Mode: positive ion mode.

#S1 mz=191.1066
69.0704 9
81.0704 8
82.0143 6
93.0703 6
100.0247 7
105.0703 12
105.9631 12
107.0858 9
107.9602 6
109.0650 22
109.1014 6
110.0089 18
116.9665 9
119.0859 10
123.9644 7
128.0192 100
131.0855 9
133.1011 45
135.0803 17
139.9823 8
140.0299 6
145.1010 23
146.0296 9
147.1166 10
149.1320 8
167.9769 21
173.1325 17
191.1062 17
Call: The ion is C12H15O2+. This scan alone may not settle the call. Some main peaks are unassigned, so the spectrum may be mixed. Eluted at 3.3 min.

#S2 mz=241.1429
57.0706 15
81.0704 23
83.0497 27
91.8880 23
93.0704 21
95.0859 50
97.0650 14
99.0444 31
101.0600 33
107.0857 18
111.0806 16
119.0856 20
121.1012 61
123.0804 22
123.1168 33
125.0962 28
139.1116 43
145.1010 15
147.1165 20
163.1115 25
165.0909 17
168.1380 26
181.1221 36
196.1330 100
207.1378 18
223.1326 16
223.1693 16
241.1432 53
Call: Tentative composition C13H21O4+. Eluted at 3.2 min.
Possible structures for C13H20O4 [M+H]+ (probability): 0.04 bis(prop-2-enyl) heptanedioate, C=CCOC(=O)CCCCCC(=O)OCC=C; 0.03 C#CCOC(=O)CCCCCCCCC(=O)O (in silico); 0.03 9-acetyloxynona-2,7-dienyl acetate, CC(=O)OCC=CCCCC=CCOC(C)=O; 0.90 something else
Peaks: 57.0706 C4H9+; 81.0704 C6H9+; 83.0497 C5H7O+; 93.0704 C7H9+; 95.0859 C7H11+; 97.0650 C6H9O+; 99.0444 C5H7O2+; 101.0600 C5H9O2+; 107.0857 C8H11+; 111.0806 C7H11O+; 119.0856 C9H11+; 121.1012 C9H13+; 123.0804 C8H11O+; 123.1168 C9H15+; 125.0962 C8H13O+; 139.1116 C9H15O+; 145.1010 C11H13+ (C2H8O4 lost); 147.1165 C11H15+ (C2H6O4 lost); 163.1115 C11H15O+ (C2H6O3 lost); 165.0909 C10H13O2+ (C3H8O2 lost); 181.1221 C11H17O2+ (C2H4O2 lost); 223.1326 C13H19O3+ (H2O lost); 241.1432 C13H21O4+ precursor

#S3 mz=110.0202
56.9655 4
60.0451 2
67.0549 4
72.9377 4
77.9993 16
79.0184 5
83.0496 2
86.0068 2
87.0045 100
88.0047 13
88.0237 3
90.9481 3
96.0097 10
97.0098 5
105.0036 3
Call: Probably not a sample metabolite as such: magnesium adduct ion, MgC2H4N3O+. This scan alone may not settle the call. Eluted at 3.2 min.

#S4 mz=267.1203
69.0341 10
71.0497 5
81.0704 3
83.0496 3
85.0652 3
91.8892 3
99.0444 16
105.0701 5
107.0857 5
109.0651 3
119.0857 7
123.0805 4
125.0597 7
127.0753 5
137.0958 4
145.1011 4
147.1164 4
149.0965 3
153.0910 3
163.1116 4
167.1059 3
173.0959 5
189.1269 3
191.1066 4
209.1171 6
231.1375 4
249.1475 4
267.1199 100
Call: Tentative composition C12H20NaO5+. Eluted at 3.1 min.
Peaks: 69.0341 C4H5O+; 71.0497 C4H7O+; 81.0704 C6H9+; 83.0496 C5H7O+; 85.0652 C5H9O+; 99.0444 C5H7O2+; 105.0701 C8H9+; 107.0857 C8H11+; 109.0651 C7H9O+; 119.0857 C9H11+; 123.0805 C8H11O+; 125.0597 C7H9O2+; 127.0753 C7H11O2+; 137.0958 C9H13O+; 145.1011 C11H13+; 147.1164 C11H15+; 149.0965 C10H13O+; 153.0910 C9H13O2+; 163.1116 C11H15O+; 167.1059 C10H15O2+; 173.0959 C12H13O+ (H7NaO4 lost); 191.1066 C12H15O2+ (H5NaO3 lost); 209.1171 C12H17O3+ (H3NaO2 lost); 267.1199 C12H20NaO5+ precursor

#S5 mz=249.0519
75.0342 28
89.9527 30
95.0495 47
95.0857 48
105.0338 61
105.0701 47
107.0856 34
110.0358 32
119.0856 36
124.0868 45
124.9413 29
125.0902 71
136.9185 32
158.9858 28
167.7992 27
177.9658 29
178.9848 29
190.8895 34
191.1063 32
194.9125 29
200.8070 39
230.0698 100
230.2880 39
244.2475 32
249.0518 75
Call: The ion is C14H10NaO3+. This scan alone may not settle the call. Some main peaks are unassigned, so the spectrum may be mixed. Eluted at 3.2 min.

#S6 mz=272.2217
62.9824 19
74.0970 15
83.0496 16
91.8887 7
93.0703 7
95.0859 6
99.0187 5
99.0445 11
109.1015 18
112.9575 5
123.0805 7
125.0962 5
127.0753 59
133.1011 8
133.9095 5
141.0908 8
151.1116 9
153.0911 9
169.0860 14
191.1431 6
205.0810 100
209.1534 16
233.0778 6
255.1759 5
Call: Tentative composition C15H30NO3+. Eluted at 3.3 min.
Peaks: 83.0496 C5H7O+; 93.0703 C7H9+; 95.0859 C7H11+; 99.0445 C5H7O2+; 109.1015 C8H13+; 123.0805 C8H11O+; 125.0962 C8H13O+; 127.0753 C7H11O2+; 133.1011 C10H13+; 141.0908 C8H13O2+; 191.1431 C13H19O+ (C2H11NO2 lost); 209.1534 C13H21O2+ (C2H9NO lost)

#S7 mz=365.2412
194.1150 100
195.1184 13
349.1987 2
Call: Tentative composition C18H34N2NaO4+. Eluted at 3.3 min.
Peaks: 194.1150 C9H17NNaO2+

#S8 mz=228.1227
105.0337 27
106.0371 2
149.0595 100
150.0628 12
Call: Likely 2-(2-Hydroxyethoxy)ethyl benzoate, O=C(OCCOCCO)c1ccccc1 (C11H14O4, [M+NH4]+). Class: Benzene and substituted derivatives. Eluted at 3.2 min.
Possible structures for C11H14O4 [M+NH4]+ (probability): 0.82 2-(2-Hydroxyethoxy)ethyl benzoate, O=C(OCCOCCO)c1ccccc1; 0.18 something else
Peaks: 105.0337 C7H5O+ benzoyl; 149.0595 C9H9O2+ (piece *CCOC(=O)c1ccccc1)

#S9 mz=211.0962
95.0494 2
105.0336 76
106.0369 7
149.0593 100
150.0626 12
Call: Likely 2-(2-Hydroxyethoxy)ethyl benzoate, O=C(OCCOCCO)c1ccccc1 (C11H14O4, [M+H]+). Class: Benzene and substituted derivatives. Eluted at 3.2 min.
Possible structures for C11H14O4 [M+H]+ (probability): 0.76 2-(2-Hydroxyethoxy)ethyl benzoate, O=C(OCCOCCO)c1ccccc1; 0.24 something else
Peaks: 105.0336 C7H5O+ benzoyl; 149.0593 C9H9O2+ (piece *CCOC(=O)c1ccccc1)

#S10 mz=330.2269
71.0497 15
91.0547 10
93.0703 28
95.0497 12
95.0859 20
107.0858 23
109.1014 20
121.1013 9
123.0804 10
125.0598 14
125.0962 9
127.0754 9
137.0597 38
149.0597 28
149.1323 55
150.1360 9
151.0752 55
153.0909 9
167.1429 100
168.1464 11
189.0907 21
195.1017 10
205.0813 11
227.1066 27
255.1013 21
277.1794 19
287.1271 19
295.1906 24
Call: Ion C17H32NO5+, likely [M+NH4]+ of C17H28O5; structure open. Eluted at 3.2 min.
Peaks: 71.0497 C4H7O+; 91.0547 C7H7+; 93.0703 C7H9+; 95.0497 C6H7O+; 95.0859 C7H11+; 107.0858 C8H11+; 109.1014 C8H13+; 121.1013 C9H13+; 123.0804 C8H11O+; 125.0598 C7H9O2+; 125.0962 C8H13O+; 127.0754 C7H11O2+; 137.0597 C8H9O2+; 149.0597 C9H9O2+; 149.1323 C11H17+; 151.0752 C9H11O2+; 153.0909 C9H13O2+; 167.1429 C11H19O+; 277.1794 C17H25O3+ (2 H2O + NH3 lost); 295.1906 C17H27O4+ (H2O + NH3 lost)

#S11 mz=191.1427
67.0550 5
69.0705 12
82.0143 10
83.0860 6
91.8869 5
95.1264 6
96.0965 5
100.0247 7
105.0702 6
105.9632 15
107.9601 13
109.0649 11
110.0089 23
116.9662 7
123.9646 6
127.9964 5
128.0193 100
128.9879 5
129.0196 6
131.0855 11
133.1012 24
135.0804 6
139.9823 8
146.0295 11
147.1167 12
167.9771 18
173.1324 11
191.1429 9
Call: The ion is C13H19O+. This scan alone may not settle the call. Some main peaks are unassigned, so the spectrum may be mixed. Eluted at 3.3 min.

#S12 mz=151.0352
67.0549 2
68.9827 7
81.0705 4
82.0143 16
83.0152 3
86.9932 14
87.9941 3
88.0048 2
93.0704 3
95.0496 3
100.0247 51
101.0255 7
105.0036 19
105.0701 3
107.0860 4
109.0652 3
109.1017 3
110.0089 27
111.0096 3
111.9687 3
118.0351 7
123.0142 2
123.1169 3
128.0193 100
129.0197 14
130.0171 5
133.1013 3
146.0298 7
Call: Probably not a sample metabolite as such: magnesium adduct ion, MgC5H7N2O2+. Eluted at 3.1 min.

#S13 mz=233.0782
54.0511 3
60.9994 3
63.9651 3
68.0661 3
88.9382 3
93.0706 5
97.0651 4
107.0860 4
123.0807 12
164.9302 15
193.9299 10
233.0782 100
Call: The ion is C11H14NaO4+. This scan alone may not settle the call. Eluted at 3.3 min.

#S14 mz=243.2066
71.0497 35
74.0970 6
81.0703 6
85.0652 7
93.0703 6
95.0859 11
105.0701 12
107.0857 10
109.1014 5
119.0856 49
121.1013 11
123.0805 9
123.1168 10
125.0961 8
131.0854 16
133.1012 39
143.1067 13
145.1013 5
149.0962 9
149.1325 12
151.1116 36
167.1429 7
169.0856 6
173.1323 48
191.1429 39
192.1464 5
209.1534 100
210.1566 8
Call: Tentative composition C13H27N2O2+. This spectrum alone may not be enough to confirm it. Eluted at 3.3 min.
Peaks: 71.0497 C4H7O+; 74.0970 C4H12N+; 81.0703 C6H9+; 85.0652 C5H9O+; 93.0703 C7H9+; 95.0859 C7H11+; 105.0701 C8H9+; 107.0857 C8H11+; 109.1014 C8H13+; 119.0856 C9H11+; 121.1013 C9H13+; 123.0805 C8H11O+; 123.1168 C9H15+; 125.0961 C8H13O+; 131.0854 C10H11+; 133.1012 C10H13+; 143.1067 C8H15O2+; 149.1325 C11H17+ (C2H10N2O2 lost); 151.1116 C10H15O+ (C3H12N2O lost); 167.1429 C11H19O+ (C2H8N2O lost)

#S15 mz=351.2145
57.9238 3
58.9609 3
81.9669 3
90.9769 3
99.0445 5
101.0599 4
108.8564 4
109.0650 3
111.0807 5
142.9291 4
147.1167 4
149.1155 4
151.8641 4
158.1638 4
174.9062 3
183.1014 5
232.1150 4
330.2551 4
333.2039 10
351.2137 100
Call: Tentative composition C18H32NaO5+. Another ion of the same compound would help confirm this. Eluted at 3.4 min.

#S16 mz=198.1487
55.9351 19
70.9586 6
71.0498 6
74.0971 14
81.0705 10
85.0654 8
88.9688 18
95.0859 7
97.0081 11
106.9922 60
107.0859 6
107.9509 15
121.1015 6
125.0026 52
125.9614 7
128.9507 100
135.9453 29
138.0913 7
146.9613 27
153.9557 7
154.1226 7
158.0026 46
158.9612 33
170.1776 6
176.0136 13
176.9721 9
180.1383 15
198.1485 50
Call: Tentative composition C11H20NO2+. This scan alone may not settle the call. Some main peaks are unassigned, so the spectrum may be mixed. Eluted at 3.1 min.

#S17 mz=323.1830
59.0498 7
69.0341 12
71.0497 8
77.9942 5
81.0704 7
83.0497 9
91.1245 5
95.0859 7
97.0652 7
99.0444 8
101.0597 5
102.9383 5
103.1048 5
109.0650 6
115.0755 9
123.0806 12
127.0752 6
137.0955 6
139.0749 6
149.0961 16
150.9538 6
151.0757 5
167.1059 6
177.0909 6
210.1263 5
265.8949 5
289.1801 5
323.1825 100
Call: Low-mass fragments fit 127.0752 C7H11O2+, 123.0806 C8H11O+, 115.0755 C6H11O2+, 109.0650 C7H9O+, 101.0597 C5H9O2+, 99.0444 C5H7O2+, 97.0652 C6H9O+, 95.0859 C7H11+, 81.0704 C6H9+. Eluted at 3.1 min.

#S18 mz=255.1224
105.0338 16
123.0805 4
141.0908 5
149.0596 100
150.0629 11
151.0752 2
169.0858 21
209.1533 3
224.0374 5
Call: Tentatively 2-[2-(2-hydroxyethoxy)ethoxy]ethyl benzoate, O=C(OCCOCCOCCO)c1ccccc1 (C13H18O5, [M+H]+). Class: Benzene and substituted derivatives. Eluted at 3.3 min.
Possible structures for C13H18O5 [M+H]+ (probability): 0.61 2-[2-(2-hydroxyethoxy)ethoxy]ethyl benzoate, O=C(OCCOCCOCCO)c1ccccc1; 0.39 something else
Peaks: 105.0338 C7H5O+; 123.0805 C8H11O+; 141.0908 C8H13O2+; 149.0596 C9H9O2+; 169.0858 C9H13O3+ (C4H6O2 lost)

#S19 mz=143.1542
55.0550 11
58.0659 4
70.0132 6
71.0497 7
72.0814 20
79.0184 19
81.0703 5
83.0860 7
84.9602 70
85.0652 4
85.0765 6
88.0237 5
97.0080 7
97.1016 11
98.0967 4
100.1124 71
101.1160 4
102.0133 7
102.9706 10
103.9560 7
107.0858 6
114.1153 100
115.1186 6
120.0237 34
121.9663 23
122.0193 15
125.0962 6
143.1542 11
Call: Ion C8H19N2+, likely [M+H]+ of C8H18N2; structure open. Eluted at 3.3 min.
Peaks: 55.0550 C4H7+ (C4H12N2 lost); 72.0814 C4H10N+ (C4H9N lost); 83.0860 C6H11+ (C2H8N2 lost); 85.0765 C4H9N2+ (C4H10 lost); 97.1016 C7H13+ (CH6N2 lost); 100.1124 C6H14N+ (C2H5N lost); 143.1542 C8H19N2+ precursor

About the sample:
Source: Homo sapiens
Acquired on: Q Exactive
Study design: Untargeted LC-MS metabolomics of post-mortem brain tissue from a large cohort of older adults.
This injection: material: brain tissue
Data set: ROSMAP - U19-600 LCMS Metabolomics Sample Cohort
